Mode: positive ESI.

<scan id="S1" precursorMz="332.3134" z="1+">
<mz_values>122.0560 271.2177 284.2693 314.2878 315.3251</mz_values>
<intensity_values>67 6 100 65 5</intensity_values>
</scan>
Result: Tentative composition C19H42NO3+. A better scan would help confirm this. Retention 1101 s.

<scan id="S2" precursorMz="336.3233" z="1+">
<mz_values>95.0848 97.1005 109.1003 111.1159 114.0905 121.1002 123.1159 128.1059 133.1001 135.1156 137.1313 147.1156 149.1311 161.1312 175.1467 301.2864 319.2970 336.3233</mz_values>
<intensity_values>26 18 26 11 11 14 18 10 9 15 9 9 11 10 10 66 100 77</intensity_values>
<annotation>"C7H11+" "C7H13+" "C8H13+" "C8H15+" "C6H12NO+" "C9H13+" "C9H15+" "C7H14NO+" "C10H13+" "C10H15+" "C10H17+" "C11H15+" "C11H17+" "C12H17+" "C13H19+" "C22H37+ (H2O + NH3 lost)" "C22H39O+ (NH3 lost)" "C22H42NO+ precursor"</annotation>
</scan>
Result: The ion is C22H42NO+. Retention 1101 s.

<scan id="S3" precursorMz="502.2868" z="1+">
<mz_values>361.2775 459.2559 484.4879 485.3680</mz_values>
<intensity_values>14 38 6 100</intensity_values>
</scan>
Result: Tentative composition C23H46NNaO7P+. A better scan would help confirm this. Much of the strong signal is not assigned to this ion. Retention 1104 s.

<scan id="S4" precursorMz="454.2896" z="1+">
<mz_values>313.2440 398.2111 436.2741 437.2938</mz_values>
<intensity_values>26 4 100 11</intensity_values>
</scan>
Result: The ion is C21H45NO7P+. A better scan would help confirm this. Retention 1108 s.

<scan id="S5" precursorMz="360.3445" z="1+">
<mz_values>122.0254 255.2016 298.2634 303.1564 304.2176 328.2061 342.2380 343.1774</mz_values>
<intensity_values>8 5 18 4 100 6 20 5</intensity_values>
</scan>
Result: Tentative composition C21H46NO3+. Much of the strong signal is not assigned to this ion. Retention 1109 s.

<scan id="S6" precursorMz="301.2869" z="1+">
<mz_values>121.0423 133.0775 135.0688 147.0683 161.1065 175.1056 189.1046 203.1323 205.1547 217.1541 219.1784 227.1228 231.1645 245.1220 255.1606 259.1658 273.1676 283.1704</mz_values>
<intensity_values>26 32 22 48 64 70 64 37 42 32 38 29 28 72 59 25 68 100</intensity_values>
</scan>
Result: The ion is C22H37+. A better scan would help confirm this. Much of the strong signal is not assigned to this ion. Retention 1111 s.

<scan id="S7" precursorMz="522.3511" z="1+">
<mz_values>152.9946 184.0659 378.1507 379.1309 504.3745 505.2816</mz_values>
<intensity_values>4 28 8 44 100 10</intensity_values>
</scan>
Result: Tentative composition C26H53NO7P+. Much of the strong signal is not assigned to this ion. Retention 1113 s.

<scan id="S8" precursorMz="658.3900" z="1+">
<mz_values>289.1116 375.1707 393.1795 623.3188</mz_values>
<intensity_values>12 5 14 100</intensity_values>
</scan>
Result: The ion is C37H56NO9+. A better scan would help confirm this. Much of the strong signal is not assigned to this ion. Retention 1118 s.

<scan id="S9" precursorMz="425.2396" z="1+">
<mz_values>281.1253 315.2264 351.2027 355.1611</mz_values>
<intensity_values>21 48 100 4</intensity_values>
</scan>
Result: Ranked ion formulas (unconfirmed): C25H33N2O4+, score 0.81; C21H39NaO5P+, score 0.11. The first would be C25H32N2O4 as [M+H]+. If C25H33N2O4+: fragments: 355.1611 C20H23N2O4+, 351.2027 C22H27N2O2+, 281.1253 C17H17N2O2+. Retention 1121 s.

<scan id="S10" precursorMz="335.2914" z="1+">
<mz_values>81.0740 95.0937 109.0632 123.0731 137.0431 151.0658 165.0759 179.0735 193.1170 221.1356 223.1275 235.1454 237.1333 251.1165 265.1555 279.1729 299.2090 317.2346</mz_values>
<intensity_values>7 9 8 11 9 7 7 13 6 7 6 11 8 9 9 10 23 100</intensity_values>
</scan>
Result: The ion is C22H39O2+. A better scan would help confirm this. Much of the strong signal is not assigned to this ion. Retention 1124 s.

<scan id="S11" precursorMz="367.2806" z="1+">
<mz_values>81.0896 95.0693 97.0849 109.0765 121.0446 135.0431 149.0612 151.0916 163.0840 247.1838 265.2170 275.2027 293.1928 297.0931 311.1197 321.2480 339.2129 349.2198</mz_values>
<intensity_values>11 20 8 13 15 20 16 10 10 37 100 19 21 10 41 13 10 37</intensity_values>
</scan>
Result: Tentative composition C22H39O4+. A better scan would help confirm this. Retention 1127 s.

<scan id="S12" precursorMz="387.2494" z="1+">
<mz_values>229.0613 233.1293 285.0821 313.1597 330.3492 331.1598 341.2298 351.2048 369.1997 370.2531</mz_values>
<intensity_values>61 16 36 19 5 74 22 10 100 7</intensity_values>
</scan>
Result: Tentative composition C22H36NaO4+. A better scan would help confirm this. Much of the strong signal is not assigned to this ion. Retention 1132 s.

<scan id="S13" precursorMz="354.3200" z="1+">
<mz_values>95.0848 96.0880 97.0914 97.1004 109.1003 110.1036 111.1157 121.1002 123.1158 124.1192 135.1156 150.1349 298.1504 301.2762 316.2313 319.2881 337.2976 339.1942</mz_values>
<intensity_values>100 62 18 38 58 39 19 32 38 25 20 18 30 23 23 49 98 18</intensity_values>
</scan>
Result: Small ions: 135.1156 C10H15+, 123.1158 C9H15+, 121.1002 C9H13+, 111.1157 C8H15+, 109.1003 C8H13+, 97.1004 C7H13+, 95.0848 C7H11+. Retention 1133 s.

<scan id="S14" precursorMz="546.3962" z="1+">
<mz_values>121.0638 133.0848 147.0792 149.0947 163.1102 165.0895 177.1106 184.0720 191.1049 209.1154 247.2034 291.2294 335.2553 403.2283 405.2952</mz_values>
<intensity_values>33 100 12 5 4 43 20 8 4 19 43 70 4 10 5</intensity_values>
<annotation>"C8H9O+" "" "C10H11O+" "C10H13O+" "C11H15O+" "C10H13O2+" "" "" "C12H15O2+" "C12H17O3+" "C17H27O+" "C19H31O2+" "" "C20H35O8+" ""</annotation>
</scan>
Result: Tentatively CCCCCCCCCc1ccc(OCCOCCOCCOCCOCCOCCOCCO)cc1 or a related isomer (C29H52O8, [M+NH4]+). Retention 1134 s.
Possible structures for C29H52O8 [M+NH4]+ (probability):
- 11% CCCCCCCCCc1ccc(OCCOCCOCCOCCOCCOCCOCCO)cc1
- 11% CCCCCCC(C)(C)c1ccc(OCCOCCOCCOCCOCCOCCOCCO)cc1
- 78% none of these

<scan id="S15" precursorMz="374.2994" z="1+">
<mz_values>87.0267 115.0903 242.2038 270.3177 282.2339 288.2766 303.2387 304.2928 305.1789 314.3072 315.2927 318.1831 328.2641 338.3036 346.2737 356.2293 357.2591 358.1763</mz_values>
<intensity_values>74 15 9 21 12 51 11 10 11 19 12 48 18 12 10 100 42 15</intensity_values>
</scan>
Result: Tentative composition C22H41NNaO2+. This ion alone may not settle the call. Retention 1135 s.

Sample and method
Species: Homo sapiens
MS platform: LTQ Orbitrap Velos
Preparation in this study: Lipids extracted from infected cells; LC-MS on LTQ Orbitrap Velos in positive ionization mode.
This injection: treatment: mock infection; time: 12 h post-infection; method: lipidomics, positive ionization, LTQ Orbitrap Velos; material: cells; strain: 2B4; dose: MOI 5
Dataset: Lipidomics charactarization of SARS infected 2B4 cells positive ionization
